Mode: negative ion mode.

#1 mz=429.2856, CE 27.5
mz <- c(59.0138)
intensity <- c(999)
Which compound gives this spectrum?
Fragments with one fitting formula: 59.0138 C2H3O2-. Formula candidates: C23H41O7-, score 0.76.

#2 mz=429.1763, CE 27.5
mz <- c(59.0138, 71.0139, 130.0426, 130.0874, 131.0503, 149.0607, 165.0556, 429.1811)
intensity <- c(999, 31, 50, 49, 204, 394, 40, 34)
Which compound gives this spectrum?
Tentative composition C20H29O10-.
Peaks:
  59.0138 C2H3O2-
  131.0503 C9H7O-
  149.0607 C9H9O2-
  165.0556 C9H9O3-
  429.1811 C20H29O10- (precursor)

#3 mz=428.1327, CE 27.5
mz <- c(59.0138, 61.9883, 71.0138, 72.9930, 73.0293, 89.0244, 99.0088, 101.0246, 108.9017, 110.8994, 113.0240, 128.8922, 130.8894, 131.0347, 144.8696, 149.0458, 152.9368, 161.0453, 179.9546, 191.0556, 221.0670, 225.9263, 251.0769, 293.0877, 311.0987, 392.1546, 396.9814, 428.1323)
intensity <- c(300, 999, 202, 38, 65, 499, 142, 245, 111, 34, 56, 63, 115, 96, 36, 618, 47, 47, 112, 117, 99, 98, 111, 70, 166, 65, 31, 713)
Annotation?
Fragments with one fitting formula: 101.0246 C4H5O3-, 99.0088 C4H3O3-, 89.0244 C3H5O3-, 73.0293 C3H5O2-, 71.0138 C3H3O2-, 59.0138 C2H3O2-. Formula candidates: C18H26N3O5S2-, score 0.08.

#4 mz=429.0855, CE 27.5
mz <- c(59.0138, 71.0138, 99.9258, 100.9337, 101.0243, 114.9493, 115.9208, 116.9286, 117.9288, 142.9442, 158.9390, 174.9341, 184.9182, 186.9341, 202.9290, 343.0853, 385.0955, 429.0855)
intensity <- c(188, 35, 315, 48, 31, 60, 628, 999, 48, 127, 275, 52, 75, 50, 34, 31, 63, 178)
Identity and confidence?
Likely inorganic or metal-containing ion.

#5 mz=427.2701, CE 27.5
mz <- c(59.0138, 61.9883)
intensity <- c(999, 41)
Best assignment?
Tentative composition C23H39O7-.
Peaks:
  59.0138 C2H3O2-

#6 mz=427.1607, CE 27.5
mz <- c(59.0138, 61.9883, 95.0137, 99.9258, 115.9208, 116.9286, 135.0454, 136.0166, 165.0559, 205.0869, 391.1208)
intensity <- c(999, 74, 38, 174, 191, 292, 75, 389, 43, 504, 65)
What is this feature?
Tentative composition C20H27O10-.
Peaks:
  59.0138 C2H3O2-
  135.0454 C8H7O2-
  136.0166 C7H4O3-•
  165.0559 C9H9O3-
  205.0869 C12H13O3-

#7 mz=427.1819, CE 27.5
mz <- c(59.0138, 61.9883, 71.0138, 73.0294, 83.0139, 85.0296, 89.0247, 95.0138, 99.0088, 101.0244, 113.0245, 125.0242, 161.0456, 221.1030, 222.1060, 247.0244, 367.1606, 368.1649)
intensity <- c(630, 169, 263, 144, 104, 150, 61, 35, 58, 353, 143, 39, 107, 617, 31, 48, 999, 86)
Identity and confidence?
Composition C17H31O12-; not identified further. Likely class: Organooxygen compounds.
Peaks:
  59.0138 C2H3O2-
  71.0138 C3H3O2-
  73.0294 C3H5O2-
  83.0139 C4H3O2-
  85.0296 C4H5O2-
  89.0247 C3H5O3-
  99.0088 C4H3O3-
  101.0244 C4H5O3-
  113.0245 C5H5O3-
  161.0456 C6H9O5-
  221.1030 C9H17O6-

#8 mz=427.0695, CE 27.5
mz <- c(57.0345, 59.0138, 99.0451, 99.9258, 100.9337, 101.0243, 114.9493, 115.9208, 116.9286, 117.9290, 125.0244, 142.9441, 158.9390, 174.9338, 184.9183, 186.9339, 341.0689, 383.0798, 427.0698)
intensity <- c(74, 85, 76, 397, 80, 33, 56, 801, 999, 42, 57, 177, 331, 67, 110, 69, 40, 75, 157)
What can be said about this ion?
Likely inorganic or metal-containing ion.

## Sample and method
Study organism: Sedum alfredii
MS platform: Q Exactive
Project: Reference metabolome of Sedum alfredii, several tissues, redundant spectra removed
